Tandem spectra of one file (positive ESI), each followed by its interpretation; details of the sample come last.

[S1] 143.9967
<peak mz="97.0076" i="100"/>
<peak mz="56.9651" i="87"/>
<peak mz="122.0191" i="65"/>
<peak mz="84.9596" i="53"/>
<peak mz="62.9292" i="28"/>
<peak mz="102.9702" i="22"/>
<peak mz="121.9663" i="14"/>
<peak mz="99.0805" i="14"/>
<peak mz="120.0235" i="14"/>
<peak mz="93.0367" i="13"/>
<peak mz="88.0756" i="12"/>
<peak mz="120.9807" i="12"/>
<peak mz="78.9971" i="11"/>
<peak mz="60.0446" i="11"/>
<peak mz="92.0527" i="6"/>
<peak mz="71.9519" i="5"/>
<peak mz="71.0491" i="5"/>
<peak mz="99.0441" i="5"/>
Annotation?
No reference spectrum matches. No confident formula. RT = 4.5 min

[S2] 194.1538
<peak mz="194.1539" i="100"/> precursor
<peak mz="107.0491" i="11"/> C7H7O+ loss of C5H13N
<peak mz="67.0544" i="10"/> C5H7+
<peak mz="70.0652" i="8"/> C4H8N+
<peak mz="51.0232" i="8"/> C4H3+
<peak mz="81.0699" i="7"/> C6H9+
<peak mz="95.0490" i="6"/> C6H7O+ loss of C6H13N
<peak mz="135.0437" i="6"/>
<peak mz="55.0545" i="5"/> C4H7+
<peak mz="79.0541" i="5"/> C6H7+
<peak mz="55.0181" i="5"/> C3H3O+
<peak mz="98.0600" i="5"/> C5H8NO+ loss of C7H12
<peak mz="93.0698" i="5"/> C7H9+
<peak mz="50.0154" i="4"/> C4H2+•
<peak mz="53.0025" i="4"/> C3HO+
<peak mz="56.0498" i="4"/> C3H6N+
<peak mz="66.9384" i="4"/>
<peak mz="84.0808" i="3"/> C5H10N+
What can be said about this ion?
Best ion formula, uncertain: C12H20NO+. Confidence 0.75. RT = 4.6 min

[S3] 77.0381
<peak mz="51.0233" i="100"/> C4H3+ loss of C2H2
<peak mz="50.0155" i="47"/> C4H2+•
<peak mz="77.0385" i="14"/> precursor
<peak mz="55.9347" i="13"/>
<peak mz="53.0389" i="10"/>
<peak mz="72.9372" i="8"/>
<peak mz="53.0026" i="4"/>
What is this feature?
[M+H-H2O]+ of C6H6O; best candidate, uncertain: Phenol, Oc1ccccc1. Confidence 0.68. RT = 4.5 min.
Structure candidates for C6H6O [M+H-H2O]+, most likely first: Phenol, Oc1ccccc1 (0.68) | not listed (0.32)

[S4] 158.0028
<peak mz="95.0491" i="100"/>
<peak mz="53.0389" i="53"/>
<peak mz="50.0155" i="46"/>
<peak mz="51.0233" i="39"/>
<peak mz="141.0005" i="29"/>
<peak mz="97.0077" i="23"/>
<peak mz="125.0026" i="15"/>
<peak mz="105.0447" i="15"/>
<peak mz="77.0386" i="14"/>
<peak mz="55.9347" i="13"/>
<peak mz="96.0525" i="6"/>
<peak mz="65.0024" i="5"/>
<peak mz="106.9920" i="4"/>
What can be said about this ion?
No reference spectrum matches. No confident formula. RT = 4.5 min

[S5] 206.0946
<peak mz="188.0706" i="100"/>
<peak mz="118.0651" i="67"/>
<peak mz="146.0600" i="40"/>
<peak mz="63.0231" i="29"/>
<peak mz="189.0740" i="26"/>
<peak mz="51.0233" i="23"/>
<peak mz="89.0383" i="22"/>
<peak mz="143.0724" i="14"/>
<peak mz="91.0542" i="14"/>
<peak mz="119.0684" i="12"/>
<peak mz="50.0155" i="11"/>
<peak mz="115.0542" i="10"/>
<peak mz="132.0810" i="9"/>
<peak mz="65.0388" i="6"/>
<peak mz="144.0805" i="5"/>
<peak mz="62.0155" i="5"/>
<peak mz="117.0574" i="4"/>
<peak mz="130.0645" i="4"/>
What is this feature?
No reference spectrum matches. No confident formula. Fragments with one fitting formula: 144.0805 C10H10N+, 132.0810 C9H10N+, 118.0651 C8H8N+, 115.0542 C9H7+, 91.0542 C7H7+, 89.0383 C7H5+, 65.0388 C5H5+, 63.0231 C5H3+, 51.0233 C4H3+. RT = 4.5 min

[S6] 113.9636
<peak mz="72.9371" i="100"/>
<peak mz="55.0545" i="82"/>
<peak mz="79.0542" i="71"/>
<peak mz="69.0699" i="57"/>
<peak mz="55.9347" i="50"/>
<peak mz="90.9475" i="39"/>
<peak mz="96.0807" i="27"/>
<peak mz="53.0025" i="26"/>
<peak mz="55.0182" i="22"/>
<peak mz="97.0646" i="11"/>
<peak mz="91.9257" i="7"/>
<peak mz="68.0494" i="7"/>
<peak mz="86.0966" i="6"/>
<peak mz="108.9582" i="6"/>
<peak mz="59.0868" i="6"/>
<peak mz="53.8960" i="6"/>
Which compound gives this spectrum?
Likely iron adduct ion: FeC2H4NO+. Confidence 0.93. RT = 4.6 min

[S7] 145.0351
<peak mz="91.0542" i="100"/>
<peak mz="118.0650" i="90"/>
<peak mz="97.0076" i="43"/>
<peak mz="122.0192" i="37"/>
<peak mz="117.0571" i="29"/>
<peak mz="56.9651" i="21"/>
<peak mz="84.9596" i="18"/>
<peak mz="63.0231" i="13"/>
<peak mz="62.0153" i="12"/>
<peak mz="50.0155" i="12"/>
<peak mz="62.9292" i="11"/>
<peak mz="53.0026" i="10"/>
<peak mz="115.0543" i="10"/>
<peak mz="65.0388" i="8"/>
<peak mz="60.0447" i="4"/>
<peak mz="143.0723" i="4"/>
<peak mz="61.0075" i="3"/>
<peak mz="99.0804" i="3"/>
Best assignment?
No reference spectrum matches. No confident formula. RT = 4.5 min

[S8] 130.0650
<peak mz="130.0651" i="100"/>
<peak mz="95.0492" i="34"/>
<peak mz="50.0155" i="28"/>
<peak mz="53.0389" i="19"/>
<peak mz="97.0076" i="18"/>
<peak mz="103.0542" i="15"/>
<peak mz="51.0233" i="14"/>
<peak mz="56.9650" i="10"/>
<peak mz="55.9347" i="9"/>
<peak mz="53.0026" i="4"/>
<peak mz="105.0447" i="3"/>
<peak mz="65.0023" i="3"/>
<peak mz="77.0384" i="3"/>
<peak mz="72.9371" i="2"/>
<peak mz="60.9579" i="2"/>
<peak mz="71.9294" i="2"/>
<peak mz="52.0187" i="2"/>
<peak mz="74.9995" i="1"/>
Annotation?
The ion is C9H8N+. RT = 4.5 min

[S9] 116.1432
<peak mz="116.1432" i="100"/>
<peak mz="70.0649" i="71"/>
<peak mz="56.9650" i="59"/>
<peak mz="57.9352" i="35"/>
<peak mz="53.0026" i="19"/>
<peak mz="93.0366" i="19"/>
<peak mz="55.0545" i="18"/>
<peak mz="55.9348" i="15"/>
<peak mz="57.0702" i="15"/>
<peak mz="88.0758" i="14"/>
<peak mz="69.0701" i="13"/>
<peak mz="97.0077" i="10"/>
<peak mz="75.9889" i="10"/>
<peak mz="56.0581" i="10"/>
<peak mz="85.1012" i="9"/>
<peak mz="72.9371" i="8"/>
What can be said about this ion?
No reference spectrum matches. No confident formula. Precursor loses CH5N to 85.1012, C3H9N to 57.0702. Fragments with one fitting formula: 85.1012 C6H13+, 57.0702 C4H9+. RT = 4.6 min

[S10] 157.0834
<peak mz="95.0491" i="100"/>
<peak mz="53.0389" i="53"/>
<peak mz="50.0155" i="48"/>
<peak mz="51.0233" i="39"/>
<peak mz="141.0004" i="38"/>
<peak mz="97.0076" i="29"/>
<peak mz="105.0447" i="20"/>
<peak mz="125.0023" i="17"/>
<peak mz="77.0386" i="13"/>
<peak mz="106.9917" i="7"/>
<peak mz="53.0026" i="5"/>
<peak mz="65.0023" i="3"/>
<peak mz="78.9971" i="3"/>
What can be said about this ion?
Best ion formula, uncertain: C6H14NaO3+. This spectrum alone may not be enough to confirm it. RT = 4.5 min

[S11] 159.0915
<peak mz="95.0490" i="100"/>
<peak mz="50.0155" i="71"/> C4H2+•
<peak mz="51.0233" i="62"/> C4H3+
<peak mz="53.0389" i="58"/> C4H5+
<peak mz="159.0917" i="57"/> precursor
<peak mz="130.0651" i="43"/> C9H8N+ loss of CH3N
<peak mz="117.0569" i="40"/> C8H7N+•
<peak mz="132.0806" i="38"/> C9H10N+ loss of HCN
<peak mz="55.9347" i="27"/>
<peak mz="141.0000" i="27"/>
<peak mz="115.0541" i="27"/> C9H7+ loss of CH4N2
<peak mz="105.0445" i="23"/> C6H5N2+ loss of C4H6
<peak mz="97.0076" i="23"/>
<peak mz="125.0025" i="19"/>
<peak mz="77.0385" i="15"/> C6H5+ loss of C4H6N2
<peak mz="118.0651" i="14"/> C8H8N+ loss of C2H3N
<peak mz="62.0153" i="11"/>
<peak mz="53.0025" i="10"/>
Annotation?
The ion is C10H11N2+. This ion alone may not settle the call. Confidence 0.97. RT = 4.5 min

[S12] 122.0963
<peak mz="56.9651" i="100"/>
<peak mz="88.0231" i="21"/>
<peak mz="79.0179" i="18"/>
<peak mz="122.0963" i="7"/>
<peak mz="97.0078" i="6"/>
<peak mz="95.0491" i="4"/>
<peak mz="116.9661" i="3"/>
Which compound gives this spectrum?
Best ion formula, uncertain: C8H12N+. A better scan would help confirm this. Much of the strong signal is not assigned to this ion. RT = 4.5 min

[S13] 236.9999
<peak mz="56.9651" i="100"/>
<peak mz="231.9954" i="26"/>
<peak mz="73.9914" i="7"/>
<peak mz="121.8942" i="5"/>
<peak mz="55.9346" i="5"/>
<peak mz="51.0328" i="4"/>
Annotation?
Likely inorganic or metal-containing ion. Confidence 0.80. RT = 4.6 min

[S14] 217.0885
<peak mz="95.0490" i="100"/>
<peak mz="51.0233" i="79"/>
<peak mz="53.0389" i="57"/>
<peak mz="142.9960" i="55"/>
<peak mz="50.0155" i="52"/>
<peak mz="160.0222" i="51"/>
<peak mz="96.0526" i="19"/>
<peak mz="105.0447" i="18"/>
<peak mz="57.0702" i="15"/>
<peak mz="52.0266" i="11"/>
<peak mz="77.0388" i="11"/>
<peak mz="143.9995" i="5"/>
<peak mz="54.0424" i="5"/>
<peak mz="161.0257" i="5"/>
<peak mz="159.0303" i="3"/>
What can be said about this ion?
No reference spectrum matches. Tentative formulas, best first: C10H17O3S+, score 0.20. Fragments with one fitting formula: 95.0490 C6H7O+, 57.0702 C4H9+, 53.0389 C4H5+, 51.0233 C4H3+. RT = 4.6 min

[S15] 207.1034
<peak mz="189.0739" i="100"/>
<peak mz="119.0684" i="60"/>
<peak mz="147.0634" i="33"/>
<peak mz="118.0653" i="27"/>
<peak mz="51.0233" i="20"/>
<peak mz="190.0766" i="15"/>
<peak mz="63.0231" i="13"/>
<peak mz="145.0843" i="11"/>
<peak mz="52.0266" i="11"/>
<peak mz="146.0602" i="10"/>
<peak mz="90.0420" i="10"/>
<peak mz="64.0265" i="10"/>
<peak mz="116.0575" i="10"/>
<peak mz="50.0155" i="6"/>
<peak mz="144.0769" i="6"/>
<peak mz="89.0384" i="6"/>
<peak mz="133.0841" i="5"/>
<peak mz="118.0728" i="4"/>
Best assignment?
Best ion formula, uncertain: C11H13N2O2+. What was isolated is the M+2 isotope of that ion. RT = 4.5 min

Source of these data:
Species: Homo sapiens
Mass spectrometer: Q Exactive
This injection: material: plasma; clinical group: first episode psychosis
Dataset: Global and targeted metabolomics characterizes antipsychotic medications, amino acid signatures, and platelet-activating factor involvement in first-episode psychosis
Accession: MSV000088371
